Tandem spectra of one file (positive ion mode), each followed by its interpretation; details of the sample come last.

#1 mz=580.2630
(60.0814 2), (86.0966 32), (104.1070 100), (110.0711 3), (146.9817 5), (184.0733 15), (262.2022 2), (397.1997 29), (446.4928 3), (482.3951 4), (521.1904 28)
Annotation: Mass differences fit C3H9N to 521.1904. By mass alone: 104.1070 C5H14NO+, 86.0966 C5H12N+. Possible markers: 104.1070 (choline). Tentative formulas, best first: C29H39N3NaO8+ (86% of fragment height). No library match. Eluted at 243 s.

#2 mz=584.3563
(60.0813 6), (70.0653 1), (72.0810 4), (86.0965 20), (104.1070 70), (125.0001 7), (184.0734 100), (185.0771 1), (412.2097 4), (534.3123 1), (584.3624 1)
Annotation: Tentative formulas, best first: C27H55NO10P+ (94% of fragment height); C32H51NNaO7+ (94% of fragment height). If C27H55NO10P+: main product ions: 412.2097 C17H35NO8P+, 184.0734 C5H15NO4P+, 125.0001 C2H6O4P+, 104.1070 C5H14NO+, 86.0965 C5H12N+, 60.0813 C3H10N+. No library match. Eluted at 244 s.

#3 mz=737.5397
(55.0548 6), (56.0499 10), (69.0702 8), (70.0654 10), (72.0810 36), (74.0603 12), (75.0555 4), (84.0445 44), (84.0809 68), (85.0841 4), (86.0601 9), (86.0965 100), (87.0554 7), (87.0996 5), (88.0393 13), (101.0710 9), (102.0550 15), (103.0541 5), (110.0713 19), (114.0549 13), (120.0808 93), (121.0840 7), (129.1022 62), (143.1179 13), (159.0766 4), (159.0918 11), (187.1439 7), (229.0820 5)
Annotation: By mass alone: 159.0918 C10H11N2+, 143.1179 C7H15N2O+, 129.1022 C6H13N2O+, 120.0808 C8H10N+, 114.0549 C5H8NO2+, 110.0713 C5H8N3+, 103.0541 C8H7+, 102.0550 C4H8NO2+, 101.0710 C4H9N2O+, 88.0393 C3H6NO2+, 87.0554 C3H7N2O+, 86.0965 C5H12N+, 86.0601 C4H8NO+, 84.0809 C5H10N+, 84.0445 C4H6NO+, 74.0603 C3H8NO+, 72.0810 C4H10N+, 70.0654 C4H8N+, 69.0702 C5H9+, 56.0499 C3H6N+, 55.0548 C4H7+. Possible markers: 120.0808 (phenylalanine immonium), 110.0713 (histidine immonium), 86.0965 (leucine or isoleucine immonium). Formula: undetermined. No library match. Eluted at 245 s.

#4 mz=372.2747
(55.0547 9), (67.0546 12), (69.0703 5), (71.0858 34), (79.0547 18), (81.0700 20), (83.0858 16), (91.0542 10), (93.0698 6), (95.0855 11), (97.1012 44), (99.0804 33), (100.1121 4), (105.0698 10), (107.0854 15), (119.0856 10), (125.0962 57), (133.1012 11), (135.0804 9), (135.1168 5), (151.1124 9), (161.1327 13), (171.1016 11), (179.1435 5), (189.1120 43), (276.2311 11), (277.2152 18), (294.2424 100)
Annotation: Likely formula C20H37NO5 ([M+H]+, ion C20H38NO5+). Estimated probability 0.78. Eluted at 245 s.
Assigned peaks: 55.0547 = C4H7+; 67.0546 = C5H7+; 69.0703 = C5H9+; 71.0858 = C5H11+; 79.0547 = C6H7+; 81.0700 = C6H9+; 83.0858 = C6H11+; 91.0542 = C7H7+; 93.0698 = C7H9+; 95.0855 = C7H11+; 97.1012 = C7H13+; 99.0804 = C6H11O+; 105.0698 = C8H9+; 107.0854 = C8H11+; 119.0856 = C9H11+; 125.0962 = C8H13O+; 133.1012 = C10H13+; 135.0804 = C9H11O+; 135.1168 = C10H15+; 151.1124 = C10H15O+; 161.1327 = C12H17+; 171.1016 = C9H15O3+; 179.1435 = C12H19O+; 189.1120 = C9H17O4+; 294.2424 = C18H32NO2+

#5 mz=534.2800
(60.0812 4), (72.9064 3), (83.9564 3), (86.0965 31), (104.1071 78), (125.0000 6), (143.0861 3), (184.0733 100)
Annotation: By mass alone: 104.1071 C5H14NO+, 86.0965 C5H12N+. Possible markers: 104.1071 (choline). Tentative formulas, best first: C29H45NO4PS+ (90% of fragment height). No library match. Eluted at 246 s.

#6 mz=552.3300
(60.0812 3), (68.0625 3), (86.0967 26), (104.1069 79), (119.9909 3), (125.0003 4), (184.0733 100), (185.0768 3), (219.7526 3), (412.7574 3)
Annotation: A weak lead: LPC 18:2;O2, C26H50NO9P, [M+H]+. Estimated probability 0.91. Eluted at 250 s.
Assigned peaks: 86.0967 = C5H12N+; 104.1069 = C5H14NO+; 125.0003 = C2H6O4P+; 184.0733 = C5H15NO4P+

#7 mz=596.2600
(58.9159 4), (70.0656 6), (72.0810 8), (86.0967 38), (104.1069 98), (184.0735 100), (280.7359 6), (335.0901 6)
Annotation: By mass alone: 104.1069 C5H14NO+, 86.0967 C5H12N+, 72.0810 C4H10N+, 70.0656 C4H8N+. Possible markers: 104.1069 (choline). Tentative formulas, best first: C31H38N3O9+ (88% of fragment height). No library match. Eluted at 251 s.

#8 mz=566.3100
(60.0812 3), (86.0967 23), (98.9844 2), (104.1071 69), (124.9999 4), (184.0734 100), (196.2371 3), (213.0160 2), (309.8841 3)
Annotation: Ion formula probably C26H49NO10P+. Estimated probability 0.63. Eluted at 251 s.
Assigned peaks: 86.0967 = C5H12N+; 104.1071 = C5H14NO+; 124.9999 = C2H6O4P+; 184.0734 = C5H15NO4P+

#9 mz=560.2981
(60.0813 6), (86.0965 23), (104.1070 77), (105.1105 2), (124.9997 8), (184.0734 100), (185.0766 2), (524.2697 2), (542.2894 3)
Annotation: Tentative formulas, best first: C27H47NO9P+ (89% of fragment height); C32H43NNaO6+ (89% of fragment height). The first would be C27H46NO9P as [M+H]+. If C27H47NO9P+: assigned ions: 184.0734 C5H15NO4P+, 124.9997 C2H6O4P+, 104.1070 C5H14NO+, 86.0965 C5H12N+, 60.0813 C3H10N+. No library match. Eluted at 251 s.

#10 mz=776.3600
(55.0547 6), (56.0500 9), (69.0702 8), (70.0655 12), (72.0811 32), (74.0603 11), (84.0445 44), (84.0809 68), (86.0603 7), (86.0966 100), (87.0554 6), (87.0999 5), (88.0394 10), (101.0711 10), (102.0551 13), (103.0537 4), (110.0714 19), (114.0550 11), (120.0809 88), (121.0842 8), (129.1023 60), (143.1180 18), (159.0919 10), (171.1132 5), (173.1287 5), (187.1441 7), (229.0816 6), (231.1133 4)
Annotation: By mass alone: 159.0919 C10H11N2+, 143.1180 C7H15N2O+, 129.1023 C6H13N2O+, 120.0809 C8H10N+, 114.0550 C5H8NO2+, 110.0714 C5H8N3+, 102.0551 C4H8NO2+, 101.0711 C4H9N2O+, 88.0394 C3H6NO2+, 87.0554 C3H7N2O+, 86.0966 C5H12N+, 86.0603 C4H8NO+, 84.0809 C5H10N+, 84.0445 C4H6NO+, 74.0603 C3H8NO+, 72.0811 C4H10N+, 70.0655 C4H8N+, 69.0702 C5H9+, 56.0500 C3H6N+, 55.0547 C4H7+. Possible markers: 120.0809 (phenylalanine immonium), 110.0714 (histidine immonium), 86.0966 (leucine or isoleucine immonium). Formula: undetermined. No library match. Eluted at 253 s.

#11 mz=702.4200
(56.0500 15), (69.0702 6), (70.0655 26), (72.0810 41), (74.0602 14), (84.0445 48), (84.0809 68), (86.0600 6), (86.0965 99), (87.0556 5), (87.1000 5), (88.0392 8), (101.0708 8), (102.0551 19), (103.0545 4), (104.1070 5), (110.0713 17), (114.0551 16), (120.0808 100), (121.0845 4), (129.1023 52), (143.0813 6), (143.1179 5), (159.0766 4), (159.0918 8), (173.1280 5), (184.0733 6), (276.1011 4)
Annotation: By mass alone: 159.0918 C10H11N2+, 143.1179 C7H15N2O+, 143.0813 C6H11N2O2+, 129.1023 C6H13N2O+, 120.0808 C8H10N+, 114.0551 C5H8NO2+, 110.0713 C5H8N3+, 104.1070 C5H14NO+, 102.0551 C4H8NO2+, 101.0708 C4H9N2O+, 88.0392 C3H6NO2+, 87.0556 C3H7N2O+, 86.0965 C5H12N+, 86.0600 C4H8NO+, 84.0809 C5H10N+, 84.0445 C4H6NO+, 74.0602 C3H8NO+, 72.0810 C4H10N+, 70.0655 C4H8N+, 69.0702 C5H9+, 56.0500 C3H6N+. Possible markers: 120.0808 (phenylalanine immonium), 110.0713 (histidine immonium), 84.0809 (lysine or pipecolate immonium). Formula: undetermined. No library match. Eluted at 254 s.

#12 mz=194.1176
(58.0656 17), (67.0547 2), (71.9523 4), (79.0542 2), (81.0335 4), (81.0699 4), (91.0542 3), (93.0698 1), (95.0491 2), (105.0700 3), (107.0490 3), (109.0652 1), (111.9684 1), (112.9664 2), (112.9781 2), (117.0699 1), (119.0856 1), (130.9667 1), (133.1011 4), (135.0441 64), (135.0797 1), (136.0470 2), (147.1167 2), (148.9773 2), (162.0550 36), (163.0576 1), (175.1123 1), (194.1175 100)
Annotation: Likely formula C11H15NO2 ([M+H]+, ion C11H16NO2+). Estimated probability 0.81. Eluted at 254 s.
Possible structures for C11H15NO2 [M+H]+ (probability): 5% 4-[3-(methylamino)propyl]benzoic acid, CNCCCc1ccc(C(=O)O)cc1; 4% CNC(C)Cc1cccc(C(=O)O)c1 (in silico); 4% Butyl 4-aminobenzoate, CCCCOC(=O)c1ccc(N)cc1; 87% other
Assigned peaks: 58.0656 = C3H8N+; 81.0335 = C5H5O+; 81.0699 = C6H9+; 91.0542 = C7H7+; 105.0700 = C8H9+; 107.0490 = C7H7O+; 133.1011 = C10H13+; 135.0441 = C8H7O2+; 194.1175 = C11H16NO2+ precursor

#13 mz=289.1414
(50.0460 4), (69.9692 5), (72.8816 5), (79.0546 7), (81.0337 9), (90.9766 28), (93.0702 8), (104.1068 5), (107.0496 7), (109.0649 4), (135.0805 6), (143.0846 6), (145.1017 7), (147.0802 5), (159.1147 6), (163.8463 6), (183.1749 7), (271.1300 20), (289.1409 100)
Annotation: Ion formula probably C15H22NaO4+. Estimated probability 0.56. Eluted at 254 s.
Assigned peaks: 79.0546 = C6H7+; 81.0337 = C5H5O+; 93.0702 = C7H9+; 107.0496 = C7H7O+; 109.0649 = C7H9O+; 135.0805 = C9H11O+; 145.1017 = C11H13+; 147.0802 = C10H11O+; 271.1300 = C15H20NaO3+; 289.1409 = C15H22NaO4+ precursor

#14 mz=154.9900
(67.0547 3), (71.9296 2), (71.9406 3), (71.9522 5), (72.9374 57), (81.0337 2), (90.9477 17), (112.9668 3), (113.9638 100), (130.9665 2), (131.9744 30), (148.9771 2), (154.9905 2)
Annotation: Likely inorganic or metal-containing ion. Estimated probability 0.80. Eluted at 255 s.

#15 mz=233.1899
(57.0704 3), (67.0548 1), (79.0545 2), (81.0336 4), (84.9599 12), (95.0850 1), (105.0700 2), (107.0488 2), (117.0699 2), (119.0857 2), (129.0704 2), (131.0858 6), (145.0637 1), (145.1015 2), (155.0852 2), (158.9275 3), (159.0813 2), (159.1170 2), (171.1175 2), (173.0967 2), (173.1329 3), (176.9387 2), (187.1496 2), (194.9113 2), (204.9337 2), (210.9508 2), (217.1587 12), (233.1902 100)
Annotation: Ion formula probably C16H25O+. This scan alone may not settle the call. Estimated probability 0.73. Eluted at 255 s.
Assigned peaks: 57.0704 = C4H9+; 67.0548 = C5H7+; 79.0545 = C6H7+; 81.0336 = C5H5O+; 95.0850 = C7H11+; 105.0700 = C8H9+; 107.0488 = C7H7O+; 117.0699 = C9H9+; 119.0857 = C9H11+; 131.0858 = C10H11+; 145.1015 = C11H13+; 159.1170 = C12H15+; 171.1175 = C13H15+; 173.1329 = C13H17+; 217.1587 = C15H21O+; 233.1902 = C16H25O+ precursor

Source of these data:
Source: Mus musculus
Instrument: Q Exactive
Preparation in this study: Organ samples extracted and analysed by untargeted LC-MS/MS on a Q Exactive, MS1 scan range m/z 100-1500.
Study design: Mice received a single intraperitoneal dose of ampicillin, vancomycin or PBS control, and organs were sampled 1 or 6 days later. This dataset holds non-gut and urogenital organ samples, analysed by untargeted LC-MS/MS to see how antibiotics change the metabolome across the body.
Sample: material: heart; sex: female
Title: ABX 3D Mouse Plates 22-28
Tags: 3DMouse
